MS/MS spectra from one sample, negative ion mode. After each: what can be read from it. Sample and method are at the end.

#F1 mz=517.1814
strong (>30%): 517.1819 [C21H35NaO11P- precursor]
medium (5-30%): 78.9589 [O3P-] 152.9960 209.0797 [C9H14NaO4-] 345.0722 [C12H19NaO8P-]
What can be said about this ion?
Tentatively the lipid PA 18:2;O3 (C21H37O11P, [M+Na-2H]-). This ion alone may not settle the call. (p = 0.55).

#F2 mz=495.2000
strong (>30%): 78.9589 [O3P-] 495.2003 [C21H36O11P- precursor]
medium (5-30%): 125.0970 [C8H13O-] 152.9956 [C3H6O5P-] 171.1024 [C9H15O3-] 187.0973 [C9H15O4-] 323.0901 [C12H20O8P-]
Which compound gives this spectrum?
Tentatively the lipid PA 18:2;O3 (C21H37O11P, [M-H]-). (p = 0.60).

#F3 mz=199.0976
strong (>30%): 137.0972 [C9H13O- (CH2O3 lost)] 155.1077 [C9H15O2- (CO2 lost)]
What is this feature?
Likely formula C10H16O4 ([M-H]-, ion C10H15O4-). (p = 0.98).

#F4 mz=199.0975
strong (>30%): 137.0972 [C9H13O- (CH2O3 lost)] 155.1078 [C9H15O2- (CO2 lost)]
medium (5-30%): 199.0977 [C10H15O4- precursor]
What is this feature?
Likely formula C10H16O4 ([M-H]-, ion C10H15O4-). (p = 0.98).

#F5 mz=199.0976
strong (>30%): 137.0972 [C9H13O- (CH2O3 lost)] 155.1078 [C9H15O2- (CO2 lost)]
Best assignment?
Likely formula C10H16O4 ([M-H]-, ion C10H15O4-). (p = 0.98).

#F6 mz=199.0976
strong (>30%): 137.0972 [C9H13O- (CH2O3 lost)] 155.1078 [C9H15O2- (CO2 lost)]
medium (5-30%): 199.0978 [C10H15O4- precursor]
What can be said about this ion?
Likely formula C10H16O4 ([M-H]-, ion C10H15O4-). (p = 0.98).

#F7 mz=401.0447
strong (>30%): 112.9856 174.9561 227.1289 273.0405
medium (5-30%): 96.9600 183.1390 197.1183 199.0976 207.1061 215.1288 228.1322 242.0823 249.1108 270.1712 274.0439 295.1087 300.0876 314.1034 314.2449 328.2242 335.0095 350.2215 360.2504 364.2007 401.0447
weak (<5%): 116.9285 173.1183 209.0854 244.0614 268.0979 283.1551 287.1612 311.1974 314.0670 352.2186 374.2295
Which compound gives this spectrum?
Best ion formula, uncertain: C18H13N2O7S-. This scan alone may not settle the call. Much of the strong signal is not assigned to this ion.

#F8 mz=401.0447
strong (>30%): 300.0335 [C15H10NO4S-] 357.0549 [C17H13N2O5S- (CO2 lost)]
Which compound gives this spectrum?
Best ion formula, uncertain: C18H13N2O7S-. (p = 0.81).
